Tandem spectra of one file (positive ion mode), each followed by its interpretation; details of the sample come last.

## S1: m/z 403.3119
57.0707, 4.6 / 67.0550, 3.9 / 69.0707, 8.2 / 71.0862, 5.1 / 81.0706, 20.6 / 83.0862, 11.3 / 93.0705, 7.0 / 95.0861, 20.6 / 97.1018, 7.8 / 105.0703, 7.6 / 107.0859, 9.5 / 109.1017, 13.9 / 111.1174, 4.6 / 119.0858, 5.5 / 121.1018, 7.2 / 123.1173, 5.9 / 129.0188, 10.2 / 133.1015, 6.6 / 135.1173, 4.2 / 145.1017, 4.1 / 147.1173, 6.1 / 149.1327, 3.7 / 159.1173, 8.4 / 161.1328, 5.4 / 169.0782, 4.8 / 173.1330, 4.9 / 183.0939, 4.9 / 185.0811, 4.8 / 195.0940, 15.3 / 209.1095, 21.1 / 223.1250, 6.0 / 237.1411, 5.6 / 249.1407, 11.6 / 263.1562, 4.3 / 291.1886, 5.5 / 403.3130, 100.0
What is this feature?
Tentative formulas, best first: C28H39N2+ (score 0.35, explains 95%). Small ions: 159.1173 C12H15+, 147.1173 C11H15+, 145.1017 C11H13+, 135.1173 C10H15+, 123.1173 C9H15+, 121.1018 C9H13+, 119.0858 C9H11+, 111.1174 C8H15+, 109.1017 C8H13+, 107.0859 C8H11+, 105.0703 C8H9+, 97.1018 C7H13+, 95.0861 C7H11+, 93.0705 C7H9+, 83.0862 C6H11+, 81.0706 C6H9+, 71.0862 C5H11+, 69.0707 C5H9+, 67.0550 C5H7+, 57.0707 C4H9+. RT 17.1 min.

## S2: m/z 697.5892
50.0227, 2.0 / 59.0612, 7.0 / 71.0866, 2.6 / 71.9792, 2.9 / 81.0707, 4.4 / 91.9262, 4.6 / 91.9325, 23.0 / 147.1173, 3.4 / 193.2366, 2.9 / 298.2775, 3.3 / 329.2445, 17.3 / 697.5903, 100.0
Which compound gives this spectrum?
Ion formula probably C47H78NaO2+. This scan alone may not settle the call. RT 17.1 min.

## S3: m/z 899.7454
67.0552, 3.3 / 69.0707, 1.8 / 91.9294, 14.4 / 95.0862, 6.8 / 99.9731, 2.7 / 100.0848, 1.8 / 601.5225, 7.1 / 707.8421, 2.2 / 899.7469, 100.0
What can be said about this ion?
Ion formula C55H104KO6+; adduct and structure open. Another ion of the same compound would help confirm this. RT 17.1 min.

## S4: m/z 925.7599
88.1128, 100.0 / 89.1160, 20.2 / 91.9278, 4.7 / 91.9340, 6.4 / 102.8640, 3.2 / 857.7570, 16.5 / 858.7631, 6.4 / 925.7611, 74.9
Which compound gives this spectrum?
Ion formula C57H106KO6+; adduct and structure open. Another ion of the same compound would help confirm this. Some main peaks are unassigned, so the spectrum may be mixed. RT 17.1 min.

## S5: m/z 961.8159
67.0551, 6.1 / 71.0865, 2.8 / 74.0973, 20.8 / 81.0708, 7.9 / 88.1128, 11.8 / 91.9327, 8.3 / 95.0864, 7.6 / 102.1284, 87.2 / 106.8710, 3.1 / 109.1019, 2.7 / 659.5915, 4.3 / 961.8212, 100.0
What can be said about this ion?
Ion formula C61H110NaO6+; adduct and structure open. Some main peaks are unassigned, so the spectrum may be mixed. RT 17.2 min.

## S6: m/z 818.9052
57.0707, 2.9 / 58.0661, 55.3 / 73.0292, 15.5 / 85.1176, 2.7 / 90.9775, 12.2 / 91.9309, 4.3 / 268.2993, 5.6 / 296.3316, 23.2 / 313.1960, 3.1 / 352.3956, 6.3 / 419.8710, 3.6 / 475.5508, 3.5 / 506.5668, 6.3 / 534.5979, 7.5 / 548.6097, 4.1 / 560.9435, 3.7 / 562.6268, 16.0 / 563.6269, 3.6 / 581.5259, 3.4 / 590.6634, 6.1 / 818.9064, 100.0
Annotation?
Small ions: 73.0292 C3H5O2+, 58.0661 C3H8N+, 57.0707 C4H9+. RT 17.2 min.

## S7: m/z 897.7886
67.0549, 2.8 C5H7+ / 69.0706, 5.1 C5H9+ / 71.0863, 6.5 C5H11+ / 81.0705, 15.8 C6H9+ / 83.0861, 3.4 C6H11+ / 88.1128, 2.6 / 91.9276, 7.6 / 91.9338, 15.1 / 95.0863, 13.9 C7H11+ / 97.1018, 6.7 C7H13+ / 109.1017, 11.3 C8H13+ / 313.1005, 2.9 / 455.7535, 3.0 / 605.5463, 3.7 C37H74NaO4+ / 684.5696, 3.2 / 897.7901, 100.0 C56H106NaO6+ (precursor)
Which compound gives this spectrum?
Ion formula probably C56H106NaO6+. Confidence 0.57. RT 17.3 min.

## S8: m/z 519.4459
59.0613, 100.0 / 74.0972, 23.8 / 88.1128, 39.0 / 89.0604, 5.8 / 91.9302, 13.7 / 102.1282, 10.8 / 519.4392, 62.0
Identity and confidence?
Small ions: 102.1282 C6H16N+, 89.0604 C4H9O2+, 88.1128 C5H14N+, 74.0972 C4H12N+, 59.0613 C2H7N2+. RT 17.3 min.

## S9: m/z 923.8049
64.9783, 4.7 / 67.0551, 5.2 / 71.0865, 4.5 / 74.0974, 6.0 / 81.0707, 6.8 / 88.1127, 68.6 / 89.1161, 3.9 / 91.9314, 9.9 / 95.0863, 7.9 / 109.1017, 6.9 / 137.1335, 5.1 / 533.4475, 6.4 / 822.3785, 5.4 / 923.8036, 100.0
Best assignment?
Ion formula probably C58H108NaO6+. This scan alone may not settle the call. RT 17.3 min.

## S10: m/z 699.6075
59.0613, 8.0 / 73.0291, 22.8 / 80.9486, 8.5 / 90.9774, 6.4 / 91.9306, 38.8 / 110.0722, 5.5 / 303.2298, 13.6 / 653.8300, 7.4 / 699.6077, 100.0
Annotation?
Ion formula C47H80NaO2+; adduct and structure open. This scan alone may not settle the call. RT 17.3 min.

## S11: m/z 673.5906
57.0706, 2.6 C4H9+ / 59.0612, 2.3 / 73.0289, 3.5 C3H5O2+ / 80.9484, 2.4 / 89.0604, 2.4 / 91.9319, 5.2 / 95.0864, 2.8 C7H11+ / 105.9047, 2.3 / 109.1021, 3.1 C8H13+ / 249.9434, 2.6 / 305.2465, 11.9 / 673.5898, 100.0 C45H78NaO2+ (precursor)
Identity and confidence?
Ion C45H78NaO2+, likely [M+Na]+ of C45H78O2; structure open. Likely class: Steroids and steroid derivatives. This scan alone may not settle the call. Confidence 0.86. RT 17.3 min.

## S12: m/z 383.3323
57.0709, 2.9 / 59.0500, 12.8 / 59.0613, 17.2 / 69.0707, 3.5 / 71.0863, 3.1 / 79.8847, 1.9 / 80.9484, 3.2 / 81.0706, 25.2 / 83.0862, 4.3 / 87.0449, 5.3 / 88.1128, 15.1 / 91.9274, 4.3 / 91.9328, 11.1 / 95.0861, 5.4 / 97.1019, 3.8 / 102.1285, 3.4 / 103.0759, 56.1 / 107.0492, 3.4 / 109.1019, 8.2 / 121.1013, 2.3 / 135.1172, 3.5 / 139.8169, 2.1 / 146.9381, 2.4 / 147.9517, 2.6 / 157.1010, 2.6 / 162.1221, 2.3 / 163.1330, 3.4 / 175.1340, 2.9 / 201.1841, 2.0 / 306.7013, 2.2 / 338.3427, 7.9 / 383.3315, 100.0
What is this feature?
Ion formula C27H43O+; adduct and structure open. This scan alone may not settle the call. RT 17.3 min.

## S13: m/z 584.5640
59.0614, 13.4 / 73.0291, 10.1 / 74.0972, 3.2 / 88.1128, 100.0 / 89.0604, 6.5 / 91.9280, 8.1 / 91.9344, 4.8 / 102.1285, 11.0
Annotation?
Tentative formulas, best first: C36H74NO4+ (score 0.66, explains 57%). Small ions: 102.1285 C6H16N+, 89.0604 C4H9O2+, 88.1128 C5H14N+, 73.0291 C3H5O2+. RT 17.3 min.

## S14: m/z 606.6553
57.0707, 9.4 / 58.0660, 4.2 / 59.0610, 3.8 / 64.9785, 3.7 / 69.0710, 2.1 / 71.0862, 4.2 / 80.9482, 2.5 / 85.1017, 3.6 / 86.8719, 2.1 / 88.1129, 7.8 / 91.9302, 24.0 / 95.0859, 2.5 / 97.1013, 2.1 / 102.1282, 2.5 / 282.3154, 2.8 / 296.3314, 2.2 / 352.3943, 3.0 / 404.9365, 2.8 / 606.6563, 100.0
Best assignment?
Small ions: 102.1282 C6H16N+, 97.1013 C7H13+, 95.0859 C7H11+, 88.1129 C5H14N+, 85.1017 C6H13+, 71.0862 C5H11+, 69.0710 C5H9+, 59.0610 C2H7N2+, 58.0660 C3H8N+, 57.0707 C4H9+. RT 17.3 min.

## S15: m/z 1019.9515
71.0865, 3.7 / 79.0551, 4.0 / 81.0706, 20.4 C6H9+ / 83.0862, 6.2 C6H11+ / 91.0550, 5.3 C7H7+ / 91.9282, 5.0 / 93.0703, 7.9 C7H9+ / 95.0861, 25.0 C7H11+ / 97.1017, 6.1 C7H13+ / 105.0704, 10.4 C8H9+ / 107.0863, 9.3 C8H11+ / 109.1017, 18.6 C8H13+ / 111.1173, 4.9 C8H15+ / 119.0859, 9.8 C9H11+ / 121.1017, 10.6 C9H13+ / 123.1174, 7.9 C9H15+ / 133.1014, 9.4 C10H13+ / 135.1172, 16.8 C10H15+ / 147.1171, 29.7 C11H15+ / 149.1326, 11.6 C11H17+ / 159.1172, 4.1 C12H15+ / 161.1328, 24.0 C12H17+ / 163.1487, 3.6 / 175.1485, 13.7 C13H19+ / 189.1643, 6.0 C14H21+ / 201.1639, 3.8 / 203.1795, 3.8 / 215.1797, 6.5 C16H23+ / 219.2114, 3.5 / 229.1955, 4.1 C17H25+ / 233.2267, 3.7 / 243.2111, 9.6 C18H27+ / 259.2430, 4.3 C19H31+ / 287.2736, 4.9 C21H35+ / 369.3521, 100.0 C27H45+ / 370.3546, 17.3
What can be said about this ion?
[M+H]+ of C72H122O2; a weak lead is CC(C)CCCC(C)C1CCC2C3CC=C4CC(CCCCCCCCC=CCCCCCCCC(=O)OC5CCC6(C)C(=CCC7C6CCC6(C)C(C(C)CCCC(C)C)CCC76)C5)CCC4(C)C3CCC12C or something close to it. This scan alone may not settle the call. Confidence 0.58. RT 17.3 min.
Candidates for C72H122O2 [M+H]+, with the chance of each: CC(C)CCCC(C)C1CCC2C3CC=C4CC(CCCCCCCCC=CCCCCCCCC(=O)OC5CCC6(C)C(=CCC7C6CCC6(C)C(C(C)CCCC(C)C)CCC76)C5)CCC4(C)C3CCC12C: 0.58; something else: 0.42

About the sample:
Organism or sample type: Homo sapiens
MS platform: Q-Exactive
Preparation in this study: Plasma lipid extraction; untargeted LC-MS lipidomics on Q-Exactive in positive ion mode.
Method: positive mode LC-MS, Q-Exactive
Material: plasma
Clinical group: early-stage lung cancer
Data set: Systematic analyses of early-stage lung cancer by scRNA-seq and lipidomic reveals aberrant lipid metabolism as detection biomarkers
